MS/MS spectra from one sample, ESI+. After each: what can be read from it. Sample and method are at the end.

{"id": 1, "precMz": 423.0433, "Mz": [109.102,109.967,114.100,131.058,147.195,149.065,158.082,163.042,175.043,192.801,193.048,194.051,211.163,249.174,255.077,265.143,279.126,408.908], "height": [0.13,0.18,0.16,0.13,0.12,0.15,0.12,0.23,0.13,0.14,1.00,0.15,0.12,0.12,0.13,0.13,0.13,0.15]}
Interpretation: Tentative formulas, best first: C18H17Cl2N4O2S+ 0.13; C12H15N4O11S+ 0.08. Small ions: 109.102 C8H13+. RT 275 s.

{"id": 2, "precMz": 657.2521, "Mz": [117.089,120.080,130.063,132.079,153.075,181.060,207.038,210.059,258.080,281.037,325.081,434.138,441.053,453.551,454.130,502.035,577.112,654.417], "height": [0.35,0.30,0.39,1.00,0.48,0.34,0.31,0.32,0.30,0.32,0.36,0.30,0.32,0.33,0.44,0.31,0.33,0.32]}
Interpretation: No confident match or formula. RT 316 s.

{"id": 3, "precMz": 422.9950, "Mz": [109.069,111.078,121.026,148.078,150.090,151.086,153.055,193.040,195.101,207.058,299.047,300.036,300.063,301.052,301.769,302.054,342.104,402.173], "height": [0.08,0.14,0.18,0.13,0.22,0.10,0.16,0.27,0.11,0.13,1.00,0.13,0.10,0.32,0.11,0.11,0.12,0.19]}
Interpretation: Not annotated. RT 328 s.

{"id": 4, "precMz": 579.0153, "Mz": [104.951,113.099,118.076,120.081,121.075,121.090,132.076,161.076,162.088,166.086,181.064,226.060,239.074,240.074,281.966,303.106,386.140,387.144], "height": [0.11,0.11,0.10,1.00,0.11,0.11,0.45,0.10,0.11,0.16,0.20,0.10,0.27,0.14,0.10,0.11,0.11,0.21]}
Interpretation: Not annotated. RT 334 s.

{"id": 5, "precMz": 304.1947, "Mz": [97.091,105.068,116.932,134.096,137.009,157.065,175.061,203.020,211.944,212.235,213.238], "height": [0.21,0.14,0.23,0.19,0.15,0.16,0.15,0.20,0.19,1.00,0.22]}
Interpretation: Tentative formulas, best first: C15H30NO3S+ 0.08. RT 335 s.

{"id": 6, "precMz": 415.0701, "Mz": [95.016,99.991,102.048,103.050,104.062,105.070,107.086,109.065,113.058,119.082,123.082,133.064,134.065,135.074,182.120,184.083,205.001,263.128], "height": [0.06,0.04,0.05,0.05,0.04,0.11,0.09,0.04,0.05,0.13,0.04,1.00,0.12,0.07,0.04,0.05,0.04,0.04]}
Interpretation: Ion formula probably C23H21Cl2OS+. A better scan would help confirm this. Estimated probability 0.68. RT 337 s.
Peak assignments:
- 105.070: C8H9+
- 107.086: C8H11+
- 123.082: C8H11O+
- 133.064: C9H9O+
Chance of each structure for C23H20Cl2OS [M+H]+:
- Cc1ccc(C(=O)CC(Sc2ccc(Cl)cc2)c2ccc(Cl)cc2)cc1C: 0.34
- something else: 0.66

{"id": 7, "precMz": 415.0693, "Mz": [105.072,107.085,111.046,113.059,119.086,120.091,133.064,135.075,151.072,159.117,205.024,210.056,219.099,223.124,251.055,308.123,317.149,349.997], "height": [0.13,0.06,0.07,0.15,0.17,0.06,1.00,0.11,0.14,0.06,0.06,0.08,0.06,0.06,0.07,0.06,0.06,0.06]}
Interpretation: Ion formula probably C23H21Cl2OS+. A better scan would help confirm this. Estimated probability 0.67. RT 338 s.
Peak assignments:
- 107.085: C8H11+
- 119.086: C9H11+
- 133.064: C9H9O+
- 159.117: C12H15+
- 251.055: C16H11OS+
Chance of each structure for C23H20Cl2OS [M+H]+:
- Cc1ccc(C(=O)CC(Sc2ccc(Cl)cc2)c2ccc(Cl)cc2)cc1C: 0.34
- something else: 0.66

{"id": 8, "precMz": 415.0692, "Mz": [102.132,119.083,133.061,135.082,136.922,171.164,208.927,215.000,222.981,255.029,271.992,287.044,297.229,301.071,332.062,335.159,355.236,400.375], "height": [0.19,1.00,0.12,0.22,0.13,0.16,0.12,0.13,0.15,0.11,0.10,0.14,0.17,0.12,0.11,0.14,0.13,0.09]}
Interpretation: Ion formula probably C23H21Cl2OS+. A better scan would help confirm this. Much of the strong signal is not assigned to this ion. RT 340 s.

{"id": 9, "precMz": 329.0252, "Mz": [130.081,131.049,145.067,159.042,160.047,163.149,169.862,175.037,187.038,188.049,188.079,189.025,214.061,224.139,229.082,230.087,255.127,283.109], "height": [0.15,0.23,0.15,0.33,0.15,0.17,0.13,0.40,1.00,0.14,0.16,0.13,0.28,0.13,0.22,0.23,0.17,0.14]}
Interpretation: Tentative formulas, best first: C12H13N2O5S2+ 0.36. RT 342 s.

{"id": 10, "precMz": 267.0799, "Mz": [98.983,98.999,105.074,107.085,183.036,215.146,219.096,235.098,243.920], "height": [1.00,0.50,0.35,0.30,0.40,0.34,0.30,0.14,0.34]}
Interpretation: Tentative formulas, best first: C13H16O4P+ 0.12. RT 351 s.

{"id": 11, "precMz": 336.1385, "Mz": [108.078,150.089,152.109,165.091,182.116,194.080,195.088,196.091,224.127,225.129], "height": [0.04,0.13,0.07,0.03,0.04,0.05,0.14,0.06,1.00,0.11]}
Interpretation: Tentative formulas, best first: C16H22N3O3S+ 0.13. Small ions: 152.109 C9H14NO+. RT 424 s.

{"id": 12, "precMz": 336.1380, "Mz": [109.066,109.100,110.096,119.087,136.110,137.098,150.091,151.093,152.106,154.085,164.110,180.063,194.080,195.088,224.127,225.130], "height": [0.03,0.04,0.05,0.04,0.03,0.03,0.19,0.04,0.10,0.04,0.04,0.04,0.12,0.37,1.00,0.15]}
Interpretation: Tentative formulas, best first: C16H22N3O3S+ 0.28. RT 425 s.

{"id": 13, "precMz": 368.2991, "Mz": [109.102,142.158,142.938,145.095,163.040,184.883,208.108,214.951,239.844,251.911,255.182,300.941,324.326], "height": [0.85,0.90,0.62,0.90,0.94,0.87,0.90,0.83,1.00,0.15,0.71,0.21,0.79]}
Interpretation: Small ions: 142.158 C9H20N+, 109.102 C8H13+. RT 444 s.

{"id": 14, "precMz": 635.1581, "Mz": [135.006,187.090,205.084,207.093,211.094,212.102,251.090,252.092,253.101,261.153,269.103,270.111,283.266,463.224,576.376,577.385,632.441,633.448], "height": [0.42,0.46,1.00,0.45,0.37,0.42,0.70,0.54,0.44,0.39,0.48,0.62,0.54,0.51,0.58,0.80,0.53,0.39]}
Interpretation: Ion formula probably C27H32NaO16+. A better scan would help confirm this. Much of the strong signal is not assigned to this ion. RT 461 s.

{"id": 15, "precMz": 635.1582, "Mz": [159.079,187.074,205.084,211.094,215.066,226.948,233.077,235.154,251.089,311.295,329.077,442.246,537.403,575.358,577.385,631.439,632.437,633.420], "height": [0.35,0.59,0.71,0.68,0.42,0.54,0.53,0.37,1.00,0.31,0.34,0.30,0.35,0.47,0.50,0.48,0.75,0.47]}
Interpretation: Ion formula probably C27H32NaO16+. RT 463 s.

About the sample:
Instrument: maXis
Preparation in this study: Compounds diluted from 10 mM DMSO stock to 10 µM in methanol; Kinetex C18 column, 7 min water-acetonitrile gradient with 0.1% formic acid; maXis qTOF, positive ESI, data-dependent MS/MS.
Run details: method: Bruker maXis qTOF, positive ESI, C18 reversed phase LC-MS/MS; run type: standard; material: natural product library compound MLS001141072
Title: NIH Natural Products Library
